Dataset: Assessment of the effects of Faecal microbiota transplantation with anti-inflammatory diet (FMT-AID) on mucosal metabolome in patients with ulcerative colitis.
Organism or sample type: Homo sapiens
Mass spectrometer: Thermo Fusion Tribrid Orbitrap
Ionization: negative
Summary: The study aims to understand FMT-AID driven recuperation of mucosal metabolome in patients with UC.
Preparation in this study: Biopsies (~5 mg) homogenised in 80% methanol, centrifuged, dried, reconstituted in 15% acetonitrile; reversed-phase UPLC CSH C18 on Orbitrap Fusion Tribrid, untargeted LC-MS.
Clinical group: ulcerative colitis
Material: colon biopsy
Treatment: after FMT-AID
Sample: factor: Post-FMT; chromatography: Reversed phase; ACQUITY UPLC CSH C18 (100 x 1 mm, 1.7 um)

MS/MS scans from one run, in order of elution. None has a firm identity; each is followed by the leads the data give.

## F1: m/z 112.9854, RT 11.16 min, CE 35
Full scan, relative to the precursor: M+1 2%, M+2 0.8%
68.9955 ... 100 [CF3- (CO2 lost)]
84.9903 ... 4
112.9852 ... 2 [precursor]
Interpretation: Likely Trifluoroacetic acid, O=C(O)C(F)(F)F (C2HF3O2, [M-H]-). Likely class: Carboxylic acids and derivatives.
Possible structures for C2HF3O2 [M-H]- (probability): Trifluoroacetic acid, O=C(O)C(F)(F)F 0.81 | other 0.19

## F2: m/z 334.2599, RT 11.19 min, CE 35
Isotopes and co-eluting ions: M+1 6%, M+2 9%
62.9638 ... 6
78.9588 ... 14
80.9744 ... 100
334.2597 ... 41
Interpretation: Likely formula C18H39O3P ([M-H]-, ion C18H38O3P-). What was isolated is the M+1 isotope of that ion.

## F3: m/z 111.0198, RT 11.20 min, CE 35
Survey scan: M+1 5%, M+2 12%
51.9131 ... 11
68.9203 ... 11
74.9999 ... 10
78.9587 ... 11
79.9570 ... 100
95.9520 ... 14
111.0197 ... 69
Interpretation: Reads as inorganic or metal-containing ion.

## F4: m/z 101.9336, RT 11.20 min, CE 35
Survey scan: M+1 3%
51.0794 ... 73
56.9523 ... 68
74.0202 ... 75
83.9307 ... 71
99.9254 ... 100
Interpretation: Reads as inorganic or metal-containing ion.

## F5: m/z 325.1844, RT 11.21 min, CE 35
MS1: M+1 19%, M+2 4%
170.0040 ... 1
183.0119 ... 36 [C8H7O3S-]
184.0198 ... 4 [C8H8O3S-•]
197.0274 ... 2 [C9H9O3S-]
198.0354 ... 1
325.1841 ... 100 [precursor]
Interpretation: Tentatively 4-dodecan-6-ylbenzenesulfonic acid, CCCCCCC(CCCCC)c1ccc(S(=O)(=O)O)cc1 or a related isomer (C18H30O3S, [M-H]-). Likely class: Benzene and substituted derivatives.
Possible structures for C18H30O3S [M-H]- (probability): 4-dodecan-3-ylbenzenesulfonic acid, CCCCCCCCCC(CC)c1ccc(S(=O)(=O)O)cc1 0.30 | 4-dodecan-2-ylbenzenesulfonic acid, CCCCCCCCCCC(C)c1ccc(S(=O)(=O)O)cc1 0.09 | 4-dodecan-6-ylbenzenesulfonic acid, CCCCCCC(CCCCC)c1ccc(S(=O)(=O)O)cc1 0.03 | 4-(4,6,8-trimethylnonan-3-yl)benzenesulfonic acid, CCC(c1ccc(S(=O)(=O)O)cc1)C(C)CC(C)CC(C)C 0.03 | other 0.55

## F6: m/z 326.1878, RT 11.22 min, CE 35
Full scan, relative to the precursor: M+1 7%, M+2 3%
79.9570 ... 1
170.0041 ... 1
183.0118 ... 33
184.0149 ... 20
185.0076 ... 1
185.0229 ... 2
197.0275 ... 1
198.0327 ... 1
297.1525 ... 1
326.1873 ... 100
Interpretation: Tentatively 4-dodecan-6-ylbenzenesulfonic acid, CCCCCCC(CCCCC)c1ccc(S(=O)(=O)O)cc1 or a related isomer (C18H30O3S, [M-H]-). Likely class: Benzene and substituted derivatives. What was isolated is the M+1 isotope of that ion.

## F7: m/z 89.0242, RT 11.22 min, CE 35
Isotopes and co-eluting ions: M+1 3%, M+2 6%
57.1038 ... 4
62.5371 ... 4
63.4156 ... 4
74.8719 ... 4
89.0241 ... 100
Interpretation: Composition C3H5O3-; not identified further. A better scan would help confirm this.

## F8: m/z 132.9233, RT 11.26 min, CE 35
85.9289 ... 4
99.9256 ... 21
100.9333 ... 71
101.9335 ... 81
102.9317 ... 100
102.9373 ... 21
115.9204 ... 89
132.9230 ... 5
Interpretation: Reads as inorganic or metal-containing ion.

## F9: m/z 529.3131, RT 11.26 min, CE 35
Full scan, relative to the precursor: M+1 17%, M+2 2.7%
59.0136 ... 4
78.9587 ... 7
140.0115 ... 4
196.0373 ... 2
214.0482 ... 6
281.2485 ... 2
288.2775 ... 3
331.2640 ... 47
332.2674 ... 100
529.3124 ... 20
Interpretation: Best ion formula, uncertain: C27H47NO7P-. What was isolated is the M+1 isotope of that ion.

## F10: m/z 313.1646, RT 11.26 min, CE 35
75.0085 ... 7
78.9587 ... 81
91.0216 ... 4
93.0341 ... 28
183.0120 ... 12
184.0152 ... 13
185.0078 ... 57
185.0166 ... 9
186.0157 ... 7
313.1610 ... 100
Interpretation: No formula scored well. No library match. The spectrum may be mixed.

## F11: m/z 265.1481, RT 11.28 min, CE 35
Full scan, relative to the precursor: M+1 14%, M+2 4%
96.9598 ... 100 [HO4S-]
173.5348 ... 6
173.5443 ... 4
265.1477 ... 48 [precursor]
Interpretation: Likely Dodecyl sulfate, CCCCCCCCCCCCOS(=O)(=O)O or a close isomer (C12H26O4S, [M-H]-). Likely class: Organic sulfuric acids and derivatives.
Possible structures for C12H26O4S [M-H]- (probability): Dodecyl sulfate, CCCCCCCCCCCCOS(=O)(=O)O 0.79 | other 0.21

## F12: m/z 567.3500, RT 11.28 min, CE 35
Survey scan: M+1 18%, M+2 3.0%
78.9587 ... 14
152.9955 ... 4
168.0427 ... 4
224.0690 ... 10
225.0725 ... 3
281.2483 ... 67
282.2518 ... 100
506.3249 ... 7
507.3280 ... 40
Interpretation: Composition C27H53NO9P-; not identified further. What was isolated is the M+1 isotope of that ion.

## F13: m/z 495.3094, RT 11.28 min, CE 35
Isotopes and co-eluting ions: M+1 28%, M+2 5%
60.0201 ... 26
78.9588 ... 80 [O3P-]
96.9598 ... 39
151.1989 ... 23
152.9955 ... 100 [C3H6O5P-]
463.4192 ... 26
472.1552 ... 26
Interpretation: Best ion formula, uncertain: C24H48O8P-. A better scan would help confirm this.

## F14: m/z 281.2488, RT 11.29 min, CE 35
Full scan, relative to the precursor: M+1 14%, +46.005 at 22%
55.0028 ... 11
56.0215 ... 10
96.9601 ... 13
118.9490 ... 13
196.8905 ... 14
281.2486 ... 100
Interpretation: Best ion formula, uncertain: C18H33O2-. Possibly formed in the source.

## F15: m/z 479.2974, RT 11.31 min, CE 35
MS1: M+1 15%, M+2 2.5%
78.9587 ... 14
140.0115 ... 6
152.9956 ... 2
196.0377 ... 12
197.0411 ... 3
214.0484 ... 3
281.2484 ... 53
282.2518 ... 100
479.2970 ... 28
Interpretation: Composition C23H45NO7P-; not identified further. What was isolated is the M+1 isotope of that ion.

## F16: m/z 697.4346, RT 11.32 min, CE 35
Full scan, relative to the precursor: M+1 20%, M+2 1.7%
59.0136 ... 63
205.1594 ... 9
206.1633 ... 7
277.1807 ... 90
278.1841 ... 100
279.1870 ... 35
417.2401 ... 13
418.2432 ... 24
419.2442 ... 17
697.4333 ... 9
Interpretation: Best ion formula, uncertain: C40H59N2O8-. What was isolated is the M+2 isotope of that ion.

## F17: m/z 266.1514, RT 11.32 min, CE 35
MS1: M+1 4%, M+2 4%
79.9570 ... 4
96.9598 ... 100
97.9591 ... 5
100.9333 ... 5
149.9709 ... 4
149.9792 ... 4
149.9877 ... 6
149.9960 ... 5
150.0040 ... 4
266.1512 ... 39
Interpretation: Likely Dodecyl sulfate, CCCCCCCCCCCCOS(=O)(=O)O or a close isomer (C12H26O4S, [M-H]-). Likely class: Organic sulfuric acids and derivatives. What was isolated is the M+1 isotope of that ion.

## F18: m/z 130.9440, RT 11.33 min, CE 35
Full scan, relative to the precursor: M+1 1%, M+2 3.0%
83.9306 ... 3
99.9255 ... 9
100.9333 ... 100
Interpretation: Reads as inorganic or metal-containing ion.

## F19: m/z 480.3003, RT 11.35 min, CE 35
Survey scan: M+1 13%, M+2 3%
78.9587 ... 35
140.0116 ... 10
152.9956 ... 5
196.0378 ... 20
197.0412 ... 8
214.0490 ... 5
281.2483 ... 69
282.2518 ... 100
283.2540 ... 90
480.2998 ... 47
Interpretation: Best ion formula, uncertain: C23H45NO7P-. What was isolated is the M+2 isotope of that ion.

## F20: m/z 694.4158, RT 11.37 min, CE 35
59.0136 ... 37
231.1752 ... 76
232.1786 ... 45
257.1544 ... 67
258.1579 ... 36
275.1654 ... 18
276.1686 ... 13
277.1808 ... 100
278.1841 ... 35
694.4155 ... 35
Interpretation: Likely formula C40H58N2O8 ([M-H]-, ion C40H57N2O8-). What was isolated is the M+1 isotope of that ion.

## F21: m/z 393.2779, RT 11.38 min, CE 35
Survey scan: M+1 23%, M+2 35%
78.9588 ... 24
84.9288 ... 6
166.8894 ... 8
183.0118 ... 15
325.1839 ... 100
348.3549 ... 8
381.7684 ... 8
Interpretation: Composition C20H42O5P-; not identified further. Another ion of the same compound would help confirm this. Much of the strong signal is not assigned to this ion.

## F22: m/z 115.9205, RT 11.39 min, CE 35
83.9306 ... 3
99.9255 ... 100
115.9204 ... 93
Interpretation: Reads as inorganic or metal-containing ion. A better scan would help confirm this.

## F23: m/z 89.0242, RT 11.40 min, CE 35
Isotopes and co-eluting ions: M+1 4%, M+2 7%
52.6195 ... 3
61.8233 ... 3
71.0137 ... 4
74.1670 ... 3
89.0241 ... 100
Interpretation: Composition C3H5O3-; not identified further. A better scan would help confirm this.

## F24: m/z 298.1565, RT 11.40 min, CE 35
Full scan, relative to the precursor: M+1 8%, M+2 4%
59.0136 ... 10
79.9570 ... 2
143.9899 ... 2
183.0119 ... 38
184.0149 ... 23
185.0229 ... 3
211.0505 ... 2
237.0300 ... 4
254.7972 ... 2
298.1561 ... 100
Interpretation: Likely formula C16H26O3S ([M-H]-, ion C16H25O3S-). Likely class: Benzene and substituted derivatives. What was isolated is the M+1 isotope of that ion.

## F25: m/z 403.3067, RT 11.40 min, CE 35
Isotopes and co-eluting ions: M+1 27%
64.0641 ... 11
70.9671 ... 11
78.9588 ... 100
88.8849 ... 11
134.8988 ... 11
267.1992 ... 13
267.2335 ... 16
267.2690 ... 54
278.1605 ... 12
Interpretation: Best ion formula, uncertain: C22H43O6-. Much of the strong signal is not assigned to this ion.

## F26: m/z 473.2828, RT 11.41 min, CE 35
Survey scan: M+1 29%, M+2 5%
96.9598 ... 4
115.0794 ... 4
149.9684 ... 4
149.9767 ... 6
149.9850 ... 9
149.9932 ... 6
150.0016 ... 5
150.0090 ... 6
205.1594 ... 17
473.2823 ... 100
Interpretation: Best ion formula, uncertain: C28H42O4P-. A better scan would help confirm this.

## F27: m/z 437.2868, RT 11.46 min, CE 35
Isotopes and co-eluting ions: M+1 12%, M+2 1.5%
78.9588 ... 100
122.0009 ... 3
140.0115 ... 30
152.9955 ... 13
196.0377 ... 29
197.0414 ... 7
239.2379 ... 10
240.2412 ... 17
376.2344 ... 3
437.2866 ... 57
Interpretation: Composition C21H43NO6P-; not identified further. Likely class: Glycerophospholipids. What was isolated is the M+1 isotope of that ion.

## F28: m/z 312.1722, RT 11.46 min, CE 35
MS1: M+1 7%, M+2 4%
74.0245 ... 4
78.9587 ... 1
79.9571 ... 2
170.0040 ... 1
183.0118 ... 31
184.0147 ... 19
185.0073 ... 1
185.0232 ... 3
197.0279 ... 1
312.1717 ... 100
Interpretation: Likely formula C17H28O3S ([M-H]-, ion C17H27O3S-). Likely class: Benzene and substituted derivatives. What was isolated is the M+1 isotope of that ion.

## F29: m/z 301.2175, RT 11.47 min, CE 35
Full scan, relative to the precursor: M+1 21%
59.0135 ... 70 [C2H3O2-]
78.9588 ... 10
83.0501 ... 11 [C5H7O-]
149.9732 ... 9
149.9814 ... 15
149.9902 ... 11
149.9987 ... 10
203.1806 ... 16 [C15H23- (C5H6O2 lost)]
257.2274 ... 53 [C19H29- (CO2 lost)]
301.2173 ... 100 [precursor]
Interpretation: A weak lead: FA 20:5, C20H30O2, [M-H]-. A better scan would help confirm this.

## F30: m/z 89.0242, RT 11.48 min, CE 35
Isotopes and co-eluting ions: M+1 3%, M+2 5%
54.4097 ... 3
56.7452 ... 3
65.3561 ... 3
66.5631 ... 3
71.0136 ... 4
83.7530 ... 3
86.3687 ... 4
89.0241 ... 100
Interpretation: Composition C3H5O3-; not identified further. A better scan would help confirm this.

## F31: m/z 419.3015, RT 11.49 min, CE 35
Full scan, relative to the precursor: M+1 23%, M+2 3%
78.9588 ... 7
80.1164 ... 3
101.0961 ... 3
152.9952 ... 23
283.2643 ... 100 [C18H35O2-]
284.2673 ... 6
301.1410 ... 3
374.2455 ... 10
384.8663 ... 3
385.9715 ... 3
Interpretation: Best ion formula, uncertain: C22H43O7-.

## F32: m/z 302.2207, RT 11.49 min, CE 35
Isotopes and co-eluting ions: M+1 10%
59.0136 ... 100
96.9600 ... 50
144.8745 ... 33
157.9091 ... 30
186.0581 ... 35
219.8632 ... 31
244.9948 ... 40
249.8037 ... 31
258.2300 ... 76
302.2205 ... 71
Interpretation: Composition C20H29O2-; not identified further. What was isolated is the M+1 isotope of that ion.

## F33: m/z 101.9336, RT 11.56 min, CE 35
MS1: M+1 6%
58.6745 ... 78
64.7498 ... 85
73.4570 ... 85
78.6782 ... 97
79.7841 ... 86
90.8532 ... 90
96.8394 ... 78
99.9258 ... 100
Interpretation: Reads as inorganic or metal-containing ion. A better scan would help confirm this.

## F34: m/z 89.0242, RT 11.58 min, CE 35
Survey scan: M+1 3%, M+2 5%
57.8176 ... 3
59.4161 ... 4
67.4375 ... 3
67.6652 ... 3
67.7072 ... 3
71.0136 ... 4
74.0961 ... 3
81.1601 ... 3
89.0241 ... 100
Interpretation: Composition C3H5O3-; not identified further. A better scan would help confirm this.
